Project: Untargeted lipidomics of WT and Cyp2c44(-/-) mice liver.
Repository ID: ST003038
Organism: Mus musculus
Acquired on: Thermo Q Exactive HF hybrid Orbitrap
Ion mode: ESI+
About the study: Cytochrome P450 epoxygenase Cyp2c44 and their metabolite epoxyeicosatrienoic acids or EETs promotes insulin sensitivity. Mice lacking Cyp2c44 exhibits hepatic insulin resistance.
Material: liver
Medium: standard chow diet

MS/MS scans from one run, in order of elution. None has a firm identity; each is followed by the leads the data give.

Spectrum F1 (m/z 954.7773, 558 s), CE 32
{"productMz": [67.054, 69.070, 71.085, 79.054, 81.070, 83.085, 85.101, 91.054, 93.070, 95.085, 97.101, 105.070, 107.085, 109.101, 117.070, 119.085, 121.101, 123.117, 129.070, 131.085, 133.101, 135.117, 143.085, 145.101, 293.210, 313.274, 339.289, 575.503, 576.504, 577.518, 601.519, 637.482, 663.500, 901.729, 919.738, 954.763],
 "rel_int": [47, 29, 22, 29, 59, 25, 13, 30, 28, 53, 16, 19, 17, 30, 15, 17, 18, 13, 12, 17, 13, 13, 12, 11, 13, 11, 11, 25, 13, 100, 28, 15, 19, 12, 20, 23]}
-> Tentative composition C57H105NNaO8+. This ion alone may not settle the call.
Peak assignments: 67.054 C5H7+; 69.070 C5H9+; 71.085 C5H11+; 79.054 C6H7+; 81.070 C6H9+; 83.085 C6H11+; 85.101 C6H13+; 91.054 C7H7+; 93.070 C7H9+; 95.085 C7H11+; 97.101 C7H13+; 105.070 C8H9+; 107.085 C8H11+; 109.101 C8H13+; 117.070 C9H9+; 119.085 C9H11+; 129.070 C10H9+; 131.085 C10H11+; 133.101 C10H13+; 135.117 C10H15+; 143.085 C11H11+; 145.101 C11H13+; 313.274 C19H37O3+; 637.482 C39H66NaO5+; 954.763 C57H105NNaO8+ precursor

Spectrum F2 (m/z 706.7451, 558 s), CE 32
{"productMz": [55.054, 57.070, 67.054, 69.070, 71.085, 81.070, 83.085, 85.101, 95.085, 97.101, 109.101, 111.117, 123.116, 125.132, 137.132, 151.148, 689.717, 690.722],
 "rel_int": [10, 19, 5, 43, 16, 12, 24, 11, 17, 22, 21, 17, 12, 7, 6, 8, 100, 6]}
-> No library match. Formula: undetermined. Precursor loses NH3 to 689.717. Low-mass fragments fit 151.148 C11H19+, 137.132 C10H17+, 125.132 C9H17+, 111.117 C8H15+, 109.101 C8H13+, 97.101 C7H13+, 95.085 C7H11+, 85.101 C6H13+, 83.085 C6H11+, 81.070 C6H9+, 71.085 C5H11+, 69.070 C5H9+, 57.070 C4H9+, 55.054 C4H7+.

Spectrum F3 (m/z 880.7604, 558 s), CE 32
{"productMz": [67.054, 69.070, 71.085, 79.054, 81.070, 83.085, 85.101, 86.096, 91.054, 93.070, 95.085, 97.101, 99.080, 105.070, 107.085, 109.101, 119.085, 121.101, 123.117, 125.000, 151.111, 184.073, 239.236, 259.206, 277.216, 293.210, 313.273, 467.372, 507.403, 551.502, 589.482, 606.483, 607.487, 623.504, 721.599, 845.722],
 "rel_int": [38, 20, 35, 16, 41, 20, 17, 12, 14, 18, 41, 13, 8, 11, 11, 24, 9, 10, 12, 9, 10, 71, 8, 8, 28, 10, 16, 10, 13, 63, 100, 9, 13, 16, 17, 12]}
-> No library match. Formula: undetermined. Precursor loses H2O + NH3 to 845.722. Low-mass fragments fit 119.085 C9H11+, 109.101 C8H13+, 107.085 C8H11+, 105.070 C8H9+, 97.101 C7H13+, 95.085 C7H11+, 93.070 C7H9+, 91.054 C7H7+, 86.096 C5H12N+, 85.101 C6H13+, 83.085 C6H11+, 81.070 C6H9+, 79.054 C6H7+, 71.085 C5H11+, 69.070 C5H9+, 67.054 C5H7+.

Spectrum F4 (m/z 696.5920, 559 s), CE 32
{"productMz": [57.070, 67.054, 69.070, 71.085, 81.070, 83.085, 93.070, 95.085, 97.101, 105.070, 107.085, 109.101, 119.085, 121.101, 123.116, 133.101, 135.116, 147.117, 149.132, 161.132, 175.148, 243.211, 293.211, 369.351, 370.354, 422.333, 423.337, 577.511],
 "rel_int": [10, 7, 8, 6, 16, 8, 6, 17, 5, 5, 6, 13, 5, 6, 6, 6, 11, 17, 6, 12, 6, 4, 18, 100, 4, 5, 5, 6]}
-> Likely formula C45H74O4 ([M+NH4]+, ion C45H78NO4+). Class: Steroids and steroid derivatives.
Peak assignments: 57.070 C4H9+; 67.054 C5H7+; 69.070 C5H9+; 71.085 C5H11+; 81.070 C6H9+; 83.085 C6H11+; 93.070 C7H9+; 95.085 C7H11+; 97.101 C7H13+; 105.070 C8H9+; 107.085 C8H11+; 109.101 C8H13+; 119.085 C9H11+; 133.101 C10H13+; 135.116 C10H15+; 147.117 C11H15+; 149.132 C11H17+; 161.132 C12H17+; 175.148 C13H19+; 243.211 C18H27+; 293.211 C18H29O3+; 369.351 C27H45+

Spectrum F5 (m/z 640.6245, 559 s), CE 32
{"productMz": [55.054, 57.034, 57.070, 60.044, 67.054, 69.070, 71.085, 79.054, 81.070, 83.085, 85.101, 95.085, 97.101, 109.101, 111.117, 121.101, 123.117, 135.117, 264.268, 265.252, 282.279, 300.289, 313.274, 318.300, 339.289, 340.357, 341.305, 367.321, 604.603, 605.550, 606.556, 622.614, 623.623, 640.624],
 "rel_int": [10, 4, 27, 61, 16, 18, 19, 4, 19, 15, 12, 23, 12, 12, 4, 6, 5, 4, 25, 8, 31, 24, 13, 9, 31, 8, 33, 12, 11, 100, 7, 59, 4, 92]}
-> Tentative composition C40H82NO4+.
Peak assignments: 55.054 C4H7+; 57.034 C3H5O+; 57.070 C4H9+; 60.044 C2H6NO+; 67.054 C5H7+; 69.070 C5H9+; 71.085 C5H11+; 79.054 C6H7+; 81.070 C6H9+; 83.085 C6H11+; 85.101 C6H13+; 95.085 C7H11+; 97.101 C7H13+; 109.101 C8H13+; 111.117 C8H15+; 135.117 C10H15+; 264.268 C18H34N+; 265.252 C18H33O+; 282.279 C18H36NO+; 300.289 C18H38NO2+; 313.274 C19H37O3+; 318.300 C18H40NO3+; 339.289 C21H39O3+; 340.357 C22H46NO+; 341.305 C21H41O3+; 604.603 C40H78NO2+ loss of 2 H2O; 622.614 C40H80NO3+ loss of H2O; 640.624 C40H82NO4+ precursor

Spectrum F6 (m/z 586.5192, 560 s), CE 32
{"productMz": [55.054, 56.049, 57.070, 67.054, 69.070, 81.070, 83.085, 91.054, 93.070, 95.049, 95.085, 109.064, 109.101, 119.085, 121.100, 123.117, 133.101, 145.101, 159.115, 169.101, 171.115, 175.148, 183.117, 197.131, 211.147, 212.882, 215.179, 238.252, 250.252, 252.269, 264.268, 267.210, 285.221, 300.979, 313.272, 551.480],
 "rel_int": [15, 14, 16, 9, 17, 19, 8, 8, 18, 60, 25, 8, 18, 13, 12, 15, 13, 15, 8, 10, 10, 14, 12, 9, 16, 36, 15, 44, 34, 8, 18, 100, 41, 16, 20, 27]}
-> Tentative composition C38H68NO3+. This ion alone may not settle the call.
Peak assignments: 55.054 C4H7+; 57.070 C4H9+; 67.054 C5H7+; 69.070 C5H9+; 81.070 C6H9+; 83.085 C6H11+; 91.054 C7H7+; 93.070 C7H9+; 95.049 C6H7O+; 95.085 C7H11+; 109.064 C7H9O+; 109.101 C8H13+; 119.085 C9H11+; 133.101 C10H13+; 145.101 C11H13+; 169.101 C13H13+; 171.115 C13H15+; 175.148 C13H19+; 183.117 C14H15+; 197.131 C15H17+; 211.147 C16H19+; 215.179 C16H23+; 238.252 C16H32N+; 250.252 C17H32N+; 252.269 C17H34N+; 264.268 C18H34N+; 267.210 C20H27+; 285.221 C20H29O+; 313.272 C19H37O3+; 551.480 C38H63O2+ loss of H2O + NH3

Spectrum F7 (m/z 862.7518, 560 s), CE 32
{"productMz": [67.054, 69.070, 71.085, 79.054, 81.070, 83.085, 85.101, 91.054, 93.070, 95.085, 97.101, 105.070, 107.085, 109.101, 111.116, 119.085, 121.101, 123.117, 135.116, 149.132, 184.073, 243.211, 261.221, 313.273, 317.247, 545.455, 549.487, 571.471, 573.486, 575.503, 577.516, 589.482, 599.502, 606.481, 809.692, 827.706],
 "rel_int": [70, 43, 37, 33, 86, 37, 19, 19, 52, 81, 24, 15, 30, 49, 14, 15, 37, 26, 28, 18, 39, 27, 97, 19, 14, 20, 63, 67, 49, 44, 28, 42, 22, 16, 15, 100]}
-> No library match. Formula: undetermined. Low-mass fragments fit 149.132 C11H17+, 135.116 C10H15+, 119.085 C9H11+, 111.116 C8H15+, 109.101 C8H13+, 107.085 C8H11+, 105.070 C8H9+, 97.101 C7H13+, 95.085 C7H11+, 93.070 C7H9+, 91.054 C7H7+, 85.101 C6H13+, 83.085 C6H11+, 81.070 C6H9+, 79.054 C6H7+, 71.085 C5H11+, 69.070 C5H9+, 67.054 C5H7+.

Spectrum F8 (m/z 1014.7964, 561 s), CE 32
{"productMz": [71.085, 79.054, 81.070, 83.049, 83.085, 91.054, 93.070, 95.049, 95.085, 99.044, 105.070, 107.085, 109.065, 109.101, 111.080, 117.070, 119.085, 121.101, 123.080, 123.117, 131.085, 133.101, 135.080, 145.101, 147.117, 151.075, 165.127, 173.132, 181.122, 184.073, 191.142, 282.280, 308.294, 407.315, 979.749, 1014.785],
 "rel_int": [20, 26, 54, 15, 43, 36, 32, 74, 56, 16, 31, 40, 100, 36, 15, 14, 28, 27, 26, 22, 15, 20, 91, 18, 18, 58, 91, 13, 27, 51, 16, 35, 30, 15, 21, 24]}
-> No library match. Formula: undetermined. Low-mass fragments fit 173.132 C13H17+, 147.117 C11H15+, 145.101 C11H13+, 133.101 C10H13+, 131.085 C10H11+, 119.085 C9H11+, 117.070 C9H9+, 109.101 C8H13+, 107.085 C8H11+, 105.070 C8H9+, 95.085 C7H11+, 93.070 C7H9+, 91.054 C7H7+, 83.085 C6H11+, 81.070 C6H9+, 79.054 C6H7+, 71.085 C5H11+.

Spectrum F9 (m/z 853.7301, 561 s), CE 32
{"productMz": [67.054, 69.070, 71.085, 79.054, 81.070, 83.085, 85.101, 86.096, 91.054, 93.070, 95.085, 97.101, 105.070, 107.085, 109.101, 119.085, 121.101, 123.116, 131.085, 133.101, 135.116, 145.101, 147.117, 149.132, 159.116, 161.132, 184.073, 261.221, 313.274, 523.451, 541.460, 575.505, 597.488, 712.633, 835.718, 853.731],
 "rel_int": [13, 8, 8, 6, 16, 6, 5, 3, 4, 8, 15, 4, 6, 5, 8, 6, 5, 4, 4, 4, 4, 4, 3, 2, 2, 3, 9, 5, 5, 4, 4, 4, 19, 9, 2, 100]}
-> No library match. Formula: undetermined. Precursor loses H2O to 835.718. Low-mass fragments fit 161.132 C12H17+, 159.116 C12H15+, 149.132 C11H17+, 147.117 C11H15+, 145.101 C11H13+, 135.116 C10H15+, 133.101 C10H13+, 131.085 C10H11+, 119.085 C9H11+, 109.101 C8H13+, 107.085 C8H11+, 105.070 C8H9+, 97.101 C7H13+, 95.085 C7H11+, 93.070 C7H9+, 91.054 C7H7+, 86.096 C5H12N+, 85.101 C6H13+, 83.085 C6H11+, 81.070 C6H9+, 79.054 C6H7+, 71.085 C5H11+, 69.070 C5H9+, 67.054 C5H7+.

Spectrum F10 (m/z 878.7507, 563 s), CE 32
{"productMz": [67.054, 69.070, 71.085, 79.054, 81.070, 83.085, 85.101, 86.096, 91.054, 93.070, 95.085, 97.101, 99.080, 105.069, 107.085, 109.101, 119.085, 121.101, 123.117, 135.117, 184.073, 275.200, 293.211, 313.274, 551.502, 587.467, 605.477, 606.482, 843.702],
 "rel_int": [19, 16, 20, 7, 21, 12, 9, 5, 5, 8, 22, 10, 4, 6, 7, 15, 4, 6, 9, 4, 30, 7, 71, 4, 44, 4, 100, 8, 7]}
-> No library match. Formula: undetermined. Low-mass fragments fit 109.101 C8H13+, 107.085 C8H11+, 105.069 C8H9+, 97.101 C7H13+, 95.085 C7H11+, 93.070 C7H9+, 91.054 C7H7+, 86.096 C5H12N+, 85.101 C6H13+, 83.085 C6H11+, 81.070 C6H9+, 79.054 C6H7+, 71.085 C5H11+, 69.070 C5H9+, 67.054 C5H7+.

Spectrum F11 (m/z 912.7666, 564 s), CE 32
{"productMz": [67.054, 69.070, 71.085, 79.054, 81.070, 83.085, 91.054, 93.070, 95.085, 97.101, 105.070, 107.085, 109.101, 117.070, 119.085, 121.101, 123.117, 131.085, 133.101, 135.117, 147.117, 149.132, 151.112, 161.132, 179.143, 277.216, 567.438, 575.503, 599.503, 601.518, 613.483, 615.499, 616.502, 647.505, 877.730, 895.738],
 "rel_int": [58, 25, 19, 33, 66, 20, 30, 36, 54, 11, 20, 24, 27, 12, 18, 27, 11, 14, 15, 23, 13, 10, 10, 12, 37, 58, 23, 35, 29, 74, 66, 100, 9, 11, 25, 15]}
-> Tentative composition C57H102NO7+.
Peak assignments: 67.054 C5H7+; 69.070 C5H9+; 71.085 C5H11+; 79.054 C6H7+; 81.070 C6H9+; 83.085 C6H11+; 91.054 C7H7+; 93.070 C7H9+; 95.085 C7H11+; 97.101 C7H13+; 105.070 C8H9+; 107.085 C8H11+; 109.101 C8H13+; 117.070 C9H9+; 119.085 C9H11+; 131.085 C10H11+; 133.101 C10H13+; 135.117 C10H15+; 147.117 C11H15+; 149.132 C11H17+; 151.112 C10H15O+; 161.132 C12H17+; 179.143 C12H19O+; 277.216 C18H29O2+; 567.438 C37H59O4+; 575.503 C37H67O4+; 599.503 C39H67O4+; 601.518 C39H69O4+; 613.483 C39H65O5+; 615.499 C39H67O5+; 877.730 C57H97O6+ loss of H2O + NH3; 895.738 C57H99O7+ loss of NH3

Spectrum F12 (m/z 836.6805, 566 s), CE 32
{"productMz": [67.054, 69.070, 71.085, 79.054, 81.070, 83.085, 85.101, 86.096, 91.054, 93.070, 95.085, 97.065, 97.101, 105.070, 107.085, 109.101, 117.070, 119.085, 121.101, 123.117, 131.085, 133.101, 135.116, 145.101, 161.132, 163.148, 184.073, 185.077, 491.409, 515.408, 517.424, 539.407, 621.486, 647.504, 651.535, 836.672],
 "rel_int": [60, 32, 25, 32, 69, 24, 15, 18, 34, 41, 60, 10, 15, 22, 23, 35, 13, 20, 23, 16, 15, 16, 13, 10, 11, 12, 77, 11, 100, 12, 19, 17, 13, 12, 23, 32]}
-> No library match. Formula: undetermined. Low-mass fragments fit 163.148 C12H19+, 161.132 C12H17+, 145.101 C11H13+, 135.116 C10H15+, 133.101 C10H13+, 131.085 C10H11+, 119.085 C9H11+, 117.070 C9H9+, 109.101 C8H13+, 107.085 C8H11+, 105.070 C8H9+, 97.101 C7H13+, 95.085 C7H11+, 93.070 C7H9+, 91.054 C7H7+, 86.096 C5H12N+, 85.101 C6H13+, 83.085 C6H11+, 81.070 C6H9+, 79.054 C6H7+, 71.085 C5H11+, 69.070 C5H9+, 67.054 C5H7+.

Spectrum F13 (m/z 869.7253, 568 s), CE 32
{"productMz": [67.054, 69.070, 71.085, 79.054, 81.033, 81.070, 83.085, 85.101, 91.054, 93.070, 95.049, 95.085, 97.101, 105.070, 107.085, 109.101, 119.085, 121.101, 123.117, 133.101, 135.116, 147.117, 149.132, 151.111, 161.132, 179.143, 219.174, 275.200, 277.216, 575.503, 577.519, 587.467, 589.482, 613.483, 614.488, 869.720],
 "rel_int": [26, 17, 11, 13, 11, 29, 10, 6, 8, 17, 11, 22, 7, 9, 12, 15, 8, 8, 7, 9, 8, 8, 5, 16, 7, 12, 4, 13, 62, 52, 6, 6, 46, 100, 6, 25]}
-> Tentative composition C53H98NaO7+.
Peak assignments: 67.054 C5H7+; 69.070 C5H9+; 71.085 C5H11+; 79.054 C6H7+; 81.033 C5H5O+; 81.070 C6H9+; 83.085 C6H11+; 85.101 C6H13+; 91.054 C7H7+; 93.070 C7H9+; 95.049 C6H7O+; 95.085 C7H11+; 97.101 C7H13+; 105.070 C8H9+; 107.085 C8H11+; 109.101 C8H13+; 119.085 C9H11+; 133.101 C10H13+; 135.116 C10H15+; 147.117 C11H15+; 149.132 C11H17+; 151.111 C10H15O+; 161.132 C12H17+; 179.143 C12H19O+; 219.174 C15H23O+; 275.200 C18H27O2+; 277.216 C18H29O2+; 613.483 C37H66NaO5+; 869.720 C53H98NaO7+ precursor

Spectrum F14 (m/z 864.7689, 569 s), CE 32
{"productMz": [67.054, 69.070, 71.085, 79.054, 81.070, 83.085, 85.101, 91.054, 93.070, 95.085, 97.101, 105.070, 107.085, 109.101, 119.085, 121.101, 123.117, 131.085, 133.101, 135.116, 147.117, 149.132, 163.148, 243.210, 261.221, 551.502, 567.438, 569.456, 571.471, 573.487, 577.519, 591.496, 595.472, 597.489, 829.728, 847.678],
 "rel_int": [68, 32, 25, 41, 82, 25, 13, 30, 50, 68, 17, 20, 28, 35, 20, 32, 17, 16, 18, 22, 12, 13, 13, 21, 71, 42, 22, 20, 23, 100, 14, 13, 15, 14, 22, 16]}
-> Tentative composition C53H102NO7+.
Peak assignments: 67.054 C5H7+; 69.070 C5H9+; 71.085 C5H11+; 79.054 C6H7+; 81.070 C6H9+; 83.085 C6H11+; 85.101 C6H13+; 91.054 C7H7+; 93.070 C7H9+; 95.085 C7H11+; 97.101 C7H13+; 105.070 C8H9+; 107.085 C8H11+; 109.101 C8H13+; 119.085 C9H11+; 131.085 C10H11+; 133.101 C10H13+; 135.116 C10H15+; 147.117 C11H15+; 149.132 C11H17+; 163.148 C12H19+; 243.210 C18H27+; 261.221 C18H29O+; 551.502 C35H67O4+; 577.519 C37H69O4+; 591.496 C37H67O5+; 829.728 C53H97O6+ loss of H2O + NH3

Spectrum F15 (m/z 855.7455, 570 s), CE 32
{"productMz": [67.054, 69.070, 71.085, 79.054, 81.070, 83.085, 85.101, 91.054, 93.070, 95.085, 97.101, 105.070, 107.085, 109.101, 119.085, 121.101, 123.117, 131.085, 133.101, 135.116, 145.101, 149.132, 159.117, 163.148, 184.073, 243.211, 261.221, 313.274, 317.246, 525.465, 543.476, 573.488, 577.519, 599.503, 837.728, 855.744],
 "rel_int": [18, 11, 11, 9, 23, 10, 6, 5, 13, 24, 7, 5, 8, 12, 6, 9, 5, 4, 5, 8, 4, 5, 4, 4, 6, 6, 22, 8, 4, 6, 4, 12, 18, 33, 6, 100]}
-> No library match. Formula: undetermined. Low-mass fragments fit 163.148 C12H19+, 159.117 C12H15+, 149.132 C11H17+, 145.101 C11H13+, 135.116 C10H15+, 133.101 C10H13+, 131.085 C10H11+, 119.085 C9H11+, 109.101 C8H13+, 107.085 C8H11+, 105.070 C8H9+, 97.101 C7H13+, 95.085 C7H11+, 93.070 C7H9+, 91.054 C7H7+, 85.101 C6H13+, 83.085 C6H11+, 81.070 C6H9+, 79.054 C6H7+, 71.085 C5H11+, 69.070 C5H9+, 67.054 C5H7+.
